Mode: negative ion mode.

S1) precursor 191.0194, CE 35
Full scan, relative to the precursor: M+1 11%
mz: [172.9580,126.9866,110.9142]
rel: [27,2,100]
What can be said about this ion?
Reads as inorganic or metal-containing ion. This scan alone may not settle the call. Retention 16.0 min.

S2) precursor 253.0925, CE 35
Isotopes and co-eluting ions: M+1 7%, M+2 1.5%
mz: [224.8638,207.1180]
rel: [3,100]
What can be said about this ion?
Ion formula probably C9H17O8-. This scan alone may not settle the call. Much of the strong signal is not assigned to this ion. Retention 16.1 min.

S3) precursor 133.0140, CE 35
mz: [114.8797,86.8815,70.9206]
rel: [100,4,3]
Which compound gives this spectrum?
Ion formula probably C4H5O5-. Much of the strong signal is not assigned to this ion. Retention 16.2 min.

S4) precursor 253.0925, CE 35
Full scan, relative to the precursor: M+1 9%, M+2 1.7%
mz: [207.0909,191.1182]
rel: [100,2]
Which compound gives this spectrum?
Ion formula probably C9H17O8-. Retention 16.5 min.

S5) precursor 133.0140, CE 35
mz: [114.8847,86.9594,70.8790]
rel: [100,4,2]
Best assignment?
Ion formula probably C4H5O5-. Much of the strong signal is not assigned to this ion. Retention 16.6 min.

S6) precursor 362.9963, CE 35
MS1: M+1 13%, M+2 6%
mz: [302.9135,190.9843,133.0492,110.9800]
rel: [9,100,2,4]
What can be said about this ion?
Reads as inorganic or metal-containing ion. Retention 16.3 min.

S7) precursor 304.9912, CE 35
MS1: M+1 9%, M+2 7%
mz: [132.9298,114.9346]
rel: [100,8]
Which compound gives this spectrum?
Reads as inorganic or metal-containing ion. This scan alone may not settle the call. Retention 17.0 min.

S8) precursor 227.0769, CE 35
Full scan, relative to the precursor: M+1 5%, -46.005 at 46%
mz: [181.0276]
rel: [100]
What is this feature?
Ion formula probably C7H15O8-. Another ion of the same compound would help confirm this. Much of the strong signal is not assigned to this ion. Retention 16.6 min.

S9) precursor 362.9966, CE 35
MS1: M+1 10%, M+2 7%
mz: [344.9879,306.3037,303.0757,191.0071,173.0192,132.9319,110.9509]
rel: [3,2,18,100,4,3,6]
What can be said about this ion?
Reads as inorganic or metal-containing ion. This scan alone may not settle the call. Retention 16.8 min.

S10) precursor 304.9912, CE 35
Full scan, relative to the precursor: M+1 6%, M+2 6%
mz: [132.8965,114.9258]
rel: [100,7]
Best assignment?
Reads as inorganic or metal-containing ion. This scan alone may not settle the call. Retention 16.5 min.

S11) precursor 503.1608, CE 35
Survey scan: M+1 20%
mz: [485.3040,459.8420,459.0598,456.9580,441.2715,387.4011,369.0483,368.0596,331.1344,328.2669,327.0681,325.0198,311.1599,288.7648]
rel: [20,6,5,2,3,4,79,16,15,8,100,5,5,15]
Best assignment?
Ranked ion formulas (unconfirmed): C23H27N4O7S- (score 0.12, explains 59%). Retention 16.6 min.

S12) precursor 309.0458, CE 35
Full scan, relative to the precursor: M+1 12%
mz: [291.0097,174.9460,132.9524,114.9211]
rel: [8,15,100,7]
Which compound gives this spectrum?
Reads as inorganic or metal-containing ion. Retention 15.9 min.

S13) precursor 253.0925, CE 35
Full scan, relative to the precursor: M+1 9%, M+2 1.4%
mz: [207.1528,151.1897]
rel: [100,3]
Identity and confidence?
Ion formula probably C9H17O8-. This scan alone may not settle the call. Much of the strong signal is not assigned to this ion. Retention 16.1 min.

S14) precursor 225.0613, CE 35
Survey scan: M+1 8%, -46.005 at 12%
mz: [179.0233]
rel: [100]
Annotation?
Ion formula probably C7H13O8-. This scan alone may not settle the call. Much of the strong signal is not assigned to this ion. Retention 16.3 min.

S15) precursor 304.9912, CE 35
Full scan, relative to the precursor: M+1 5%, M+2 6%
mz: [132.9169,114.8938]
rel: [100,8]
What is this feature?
Reads as inorganic or metal-containing ion. This scan alone may not settle the call. Retention 16.9 min.

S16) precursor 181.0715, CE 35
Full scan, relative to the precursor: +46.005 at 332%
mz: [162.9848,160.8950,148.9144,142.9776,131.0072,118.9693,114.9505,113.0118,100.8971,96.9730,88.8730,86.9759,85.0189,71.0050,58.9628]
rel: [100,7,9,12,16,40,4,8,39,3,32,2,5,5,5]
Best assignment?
Composition C6H13O6-; not identified further. This scan alone may not settle the call. Much of the strong signal is not assigned to this ion. Retention 15.9 min.

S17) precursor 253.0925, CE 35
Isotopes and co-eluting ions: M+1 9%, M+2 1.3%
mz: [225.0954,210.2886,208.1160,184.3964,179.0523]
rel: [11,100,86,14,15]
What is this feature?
Ion formula probably C9H17O8-. This scan alone may not settle the call. Much of the strong signal is not assigned to this ion. Retention 16.4 min.

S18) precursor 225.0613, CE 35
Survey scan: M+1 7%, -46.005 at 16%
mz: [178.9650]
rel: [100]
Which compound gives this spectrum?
Composition C7H13O8-; not identified further. This scan alone may not settle the call. Much of the strong signal is not assigned to this ion. Retention 16.9 min.

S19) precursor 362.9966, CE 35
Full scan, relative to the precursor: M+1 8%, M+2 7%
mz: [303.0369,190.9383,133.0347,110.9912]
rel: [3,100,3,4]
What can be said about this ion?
Reads as inorganic or metal-containing ion. Retention 15.9 min.

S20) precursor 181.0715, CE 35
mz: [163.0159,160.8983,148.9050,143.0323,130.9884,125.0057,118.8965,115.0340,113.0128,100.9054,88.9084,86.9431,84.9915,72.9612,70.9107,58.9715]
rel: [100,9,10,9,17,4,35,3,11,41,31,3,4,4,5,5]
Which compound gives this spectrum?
Composition C6H13O6-; not identified further. This scan alone may not settle the call. Much of the strong signal is not assigned to this ion. The spectrum may be mixed. Retention 16.3 min.

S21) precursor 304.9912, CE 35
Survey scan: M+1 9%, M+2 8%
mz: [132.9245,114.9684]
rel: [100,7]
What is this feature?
Reads as inorganic or metal-containing ion. This scan alone may not settle the call. Retention 16.5 min.

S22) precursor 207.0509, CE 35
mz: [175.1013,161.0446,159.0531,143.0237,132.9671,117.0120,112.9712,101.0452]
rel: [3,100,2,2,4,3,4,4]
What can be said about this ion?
Ion formula probably C7H11O7-. The spectrum may be mixed. Retention 15.8 min.
Assigned peaks: 161.0446 = C6H9O5-

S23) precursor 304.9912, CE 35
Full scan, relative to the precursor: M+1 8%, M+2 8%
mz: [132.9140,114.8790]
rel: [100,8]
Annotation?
Reads as inorganic or metal-containing ion. This scan alone may not settle the call. Retention 16.6 min.

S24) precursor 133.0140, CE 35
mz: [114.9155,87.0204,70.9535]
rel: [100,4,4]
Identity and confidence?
Ion formula probably C4H5O5-. Much of the strong signal is not assigned to this ion. Retention 16.6 min.

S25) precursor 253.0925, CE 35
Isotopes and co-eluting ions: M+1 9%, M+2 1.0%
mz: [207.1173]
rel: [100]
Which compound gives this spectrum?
Ion formula probably C9H17O8-. This scan alone may not settle the call. Much of the strong signal is not assigned to this ion. Retention 16.0 min.

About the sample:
Listed for the study as a whole: Petroselinum crispum, blank sample
Acquired on: LTQ-FT (Thermo Fisher Scientific)
This injection: treatment: cultivation shelf grown; tissue: shoot; organism: Petroselinum crispum; cultivar: Paramount
Title: LC-MS analysis of parsley
